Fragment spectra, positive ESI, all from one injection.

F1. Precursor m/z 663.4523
peak(439.202, 1088) (C26H32O4P+)
peak(495.264, 9999) (C30H40O4P+)
peak(551.327, 7338) (C34H48O4P+)
peak(607.389, 2342) (C38H56O4P+ (loss of C4H8))
Assignment: Likely Tris(2,4-di-tert-butylphenyl)phosphate, CC(C)(C)c1ccc(OP(=O)(Oc2ccc(C(C)(C)C)cc2C(C)(C)C)Oc2ccc(C(C)(C)C)cc2C(C)(C)C)c(C(C)(C)C)c1 or a close isomer (C42H63O4P, [M+H]+). Elutes at 3872 s.
Structure candidates for C42H63O4P [M+H]+, most likely first: Tris(2,4-di-tert-butylphenyl)phosphate, CC(C)(C)c1ccc(OP(=O)(Oc2ccc(C(C)(C)C)cc2C(C)(C)C)Oc2ccc(C(C)(C)C)cc2C(C)(C)C)c(C(C)(C)C)c1, p=40%; tris(3,5-ditert-butylphenyl) phosphate, CC(C)(C)c1cc(OP(=O)(Oc2cc(C(C)(C)C)cc(C(C)(C)C)c2)Oc2cc(C(C)(C)C)cc(C(C)(C)C)c2)cc(C(C)(C)C)c1, p=4%; not listed, p=56%

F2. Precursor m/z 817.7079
peak(184.089, 9999)
peak(185.059, 1642) (C12H9O2+)
peak(186.081, 503)
peak(799.839, 2827)
Assignment: Tentatively the lipid SM 42:0;O2 (C47H97N2O6P, [M+H]+). This scan alone may not settle the call. Elutes at 3883 s.

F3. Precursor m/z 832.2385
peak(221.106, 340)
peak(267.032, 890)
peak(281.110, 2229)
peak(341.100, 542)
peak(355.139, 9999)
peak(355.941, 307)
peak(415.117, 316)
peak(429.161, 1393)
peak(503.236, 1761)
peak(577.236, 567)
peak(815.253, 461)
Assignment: Reads as siloxane background ion. This scan alone may not settle the call. Elutes at 3873 s.

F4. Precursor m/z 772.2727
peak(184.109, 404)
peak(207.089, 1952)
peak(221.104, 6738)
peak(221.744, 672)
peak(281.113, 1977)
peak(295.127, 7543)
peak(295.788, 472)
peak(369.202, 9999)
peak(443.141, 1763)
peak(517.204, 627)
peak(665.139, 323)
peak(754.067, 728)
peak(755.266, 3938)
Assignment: Reads as siloxane background ion. This scan alone may not settle the call. Elutes at 3888 s.

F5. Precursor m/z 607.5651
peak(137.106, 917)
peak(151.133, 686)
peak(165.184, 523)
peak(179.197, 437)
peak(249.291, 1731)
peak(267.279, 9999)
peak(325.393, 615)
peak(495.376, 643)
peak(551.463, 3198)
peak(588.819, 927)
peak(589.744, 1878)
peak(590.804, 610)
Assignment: The ion is C39H75O4+. This scan alone may not settle the call. Elutes at 3890 s.

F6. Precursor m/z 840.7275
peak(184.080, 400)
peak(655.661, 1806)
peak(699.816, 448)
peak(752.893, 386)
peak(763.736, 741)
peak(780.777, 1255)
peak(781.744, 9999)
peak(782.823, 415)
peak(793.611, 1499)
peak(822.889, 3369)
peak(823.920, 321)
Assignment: Ion formula probably C50H98NO8+. Much of the strong signal is not assigned to this ion. Elutes at 3898 s.

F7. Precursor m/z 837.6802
peak(146.981, 804) (C2H5NaO4P+)
peak(184.073, 509)
peak(654.614, 8583)
peak(778.606, 9999) (C44H86NNaO6P+ (loss of C3H9N))
peak(837.679, 2295) (C47H95N2NaO6P+ (precursor))
Assignment: Likely the lipid SM 42:1;O2 (C47H95N2O6P, [M+Na]+). Elutes at 3878 s.

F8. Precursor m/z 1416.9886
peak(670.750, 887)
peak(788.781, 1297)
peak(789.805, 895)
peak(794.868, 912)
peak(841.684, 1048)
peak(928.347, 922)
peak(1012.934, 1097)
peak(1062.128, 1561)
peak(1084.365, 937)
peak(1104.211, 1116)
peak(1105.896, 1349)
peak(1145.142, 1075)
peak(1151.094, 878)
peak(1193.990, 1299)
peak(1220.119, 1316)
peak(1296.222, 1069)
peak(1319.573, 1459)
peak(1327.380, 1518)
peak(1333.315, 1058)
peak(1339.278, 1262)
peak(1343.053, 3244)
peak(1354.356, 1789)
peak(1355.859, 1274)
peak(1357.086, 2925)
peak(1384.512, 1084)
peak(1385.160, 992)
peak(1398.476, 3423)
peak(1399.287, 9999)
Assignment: Ion formula probably C77H144NO17P2+. Much of the strong signal is not assigned to this ion. Elutes at 3895 s.

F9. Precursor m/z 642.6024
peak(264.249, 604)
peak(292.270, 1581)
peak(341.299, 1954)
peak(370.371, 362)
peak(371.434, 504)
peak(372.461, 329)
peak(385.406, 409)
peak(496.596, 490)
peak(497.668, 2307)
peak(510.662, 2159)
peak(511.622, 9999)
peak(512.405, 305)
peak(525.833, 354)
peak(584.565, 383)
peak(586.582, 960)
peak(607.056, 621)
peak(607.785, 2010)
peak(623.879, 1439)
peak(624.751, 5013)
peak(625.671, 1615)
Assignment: Ion formula probably C39H80NO5+. Elutes at 3891 s.

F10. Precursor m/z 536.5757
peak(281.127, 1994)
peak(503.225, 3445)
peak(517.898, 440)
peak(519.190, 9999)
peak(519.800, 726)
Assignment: Ion formula probably C36H74NO+. This scan alone may not settle the call. Elutes at 3884 s.

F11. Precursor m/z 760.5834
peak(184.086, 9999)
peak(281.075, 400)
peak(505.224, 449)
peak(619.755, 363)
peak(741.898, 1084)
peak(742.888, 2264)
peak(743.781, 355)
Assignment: Ion formula probably C42H83NO8P+. Elutes at 3885 s.

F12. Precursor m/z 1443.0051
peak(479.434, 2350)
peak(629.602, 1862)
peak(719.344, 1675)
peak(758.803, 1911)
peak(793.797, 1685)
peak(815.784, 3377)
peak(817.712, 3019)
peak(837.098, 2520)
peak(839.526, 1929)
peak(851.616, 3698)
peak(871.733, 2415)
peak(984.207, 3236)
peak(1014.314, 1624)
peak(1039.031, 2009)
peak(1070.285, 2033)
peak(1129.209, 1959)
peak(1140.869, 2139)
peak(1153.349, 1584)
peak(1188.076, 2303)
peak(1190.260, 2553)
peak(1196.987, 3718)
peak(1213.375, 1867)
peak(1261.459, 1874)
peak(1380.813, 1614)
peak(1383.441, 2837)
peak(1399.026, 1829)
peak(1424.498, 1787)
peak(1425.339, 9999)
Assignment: Ion formula probably C79H146NO17P2+. Much of the strong signal is not assigned to this ion. Elutes at 3899 s.

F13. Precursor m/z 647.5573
peak(95.085, 522) (C7H11+)
peak(97.101, 632) (C7H13+)
peak(109.101, 770) (C8H13+)
peak(111.117, 536) (C8H15+)
peak(121.101, 77) (C9H13+)
peak(123.116, 574) (C9H15+)
peak(125.132, 247) (C9H17+)
peak(127.111, 75) (C8H15O+)
peak(135.116, 87) (C10H15+)
peak(137.132, 312) (C10H17+)
peak(147.117, 147) (C11H15+)
peak(149.132, 103) (C11H17+)
peak(151.147, 362) (C11H19+)
peak(165.163, 128) (C12H21+)
peak(189.163, 113) (C14H21+)
peak(191.179, 75) (C14H23+)
peak(291.113, 156)
peak(341.303, 306) (C21H41O3+)
peak(347.176, 612)
peak(363.286, 120) (C21H40NaO3+)
peak(385.228, 156)
peak(403.239, 115)
peak(441.290, 1339)
peak(591.399, 309)
peak(591.525, 280)
peak(628.638, 73)
peak(629.639, 132)
peak(647.553, 9999) (C39H76NaO5+ (precursor))
Assignment: Ion formula probably C39H76NaO5+. This ion alone may not settle the call. Elutes at 3900 s.

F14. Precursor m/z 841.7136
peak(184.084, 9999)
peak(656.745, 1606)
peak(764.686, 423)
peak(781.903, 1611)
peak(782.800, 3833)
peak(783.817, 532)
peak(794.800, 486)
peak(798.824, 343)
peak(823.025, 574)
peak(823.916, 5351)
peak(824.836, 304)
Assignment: Ion formula probably C49H98N2O6P+. This scan alone may not settle the call. Elutes at 3879 s.

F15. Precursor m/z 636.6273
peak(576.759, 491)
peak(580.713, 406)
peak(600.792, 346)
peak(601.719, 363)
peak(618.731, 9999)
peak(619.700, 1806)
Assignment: Ion formula probably C41H82NO3+. This scan alone may not settle the call. Elutes at 3869 s.

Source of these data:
Organism or sample type: Homo sapiens
Mass spectrometer: LTQ Orbitrap Velos
Treatment: icMERS-CoV infection
Method: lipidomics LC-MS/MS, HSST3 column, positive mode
Time: 12 h
Material: primary lung fibroblasts
Data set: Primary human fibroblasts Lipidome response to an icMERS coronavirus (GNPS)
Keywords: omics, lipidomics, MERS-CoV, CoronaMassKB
